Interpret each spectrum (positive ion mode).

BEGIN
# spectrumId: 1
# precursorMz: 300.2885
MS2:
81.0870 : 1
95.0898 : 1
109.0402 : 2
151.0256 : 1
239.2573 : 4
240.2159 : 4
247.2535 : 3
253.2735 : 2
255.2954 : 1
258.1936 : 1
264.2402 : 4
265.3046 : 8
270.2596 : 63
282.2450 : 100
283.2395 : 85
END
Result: Ion formula probably C18H38NO2+. Some main peaks are unassigned, so the spectrum may be mixed. Retention time: 22.4 min.

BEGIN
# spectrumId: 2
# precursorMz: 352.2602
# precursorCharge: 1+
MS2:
126.9967 : 13
129.9425 : 2
165.0930 : 2
170.0602 : 2
174.1024 : 1
180.9283 : 1
183.0004 : 2
193.1409 : 1
195.1974 : 1
197.8589 : 2
205.0628 : 2
209.1568 : 2
213.2074 : 3
234.2533 : 1
236.0906 : 1
239.1214 : 38
240.1429 : 11
252.1611 : 2
253.2488 : 1
262.2647 : 2
264.0007 : 2
267.0600 : 2
268.2917 : 3
270.3104 : 9
291.3093 : 1
292.2505 : 3
293.2313 : 2
295.1591 : 2
296.1961 : 2
308.1070 : 1
310.2648 : 3
317.3889 : 7
324.3129 : 2
334.3132 : 37
335.2596 : 100 C22H34NNa+•
336.2568 : 1
END
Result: Ion formula probably C22H35NNaO+. This ion alone may not settle the call. Retention time: 22.3 min.

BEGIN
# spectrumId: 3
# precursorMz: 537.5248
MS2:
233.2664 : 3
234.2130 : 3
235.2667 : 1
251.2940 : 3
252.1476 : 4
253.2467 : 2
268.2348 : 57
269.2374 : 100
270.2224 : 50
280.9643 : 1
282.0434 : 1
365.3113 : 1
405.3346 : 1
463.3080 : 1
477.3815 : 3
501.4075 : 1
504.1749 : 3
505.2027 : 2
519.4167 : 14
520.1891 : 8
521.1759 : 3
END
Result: Ion formula probably C34H67N2O2+. The selected precursor is its M+2 isotope peak. Retention time: 22.3 min.

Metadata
Organism or sample type: Homo sapiens
MS platform: LTQ Orbitrap Velos
Method: lipidomics, positive mode
Treatment: MERS-CoV delta4b mutant infection
Material: Calu-3 2B4 cells
Time: 3 hours
Project: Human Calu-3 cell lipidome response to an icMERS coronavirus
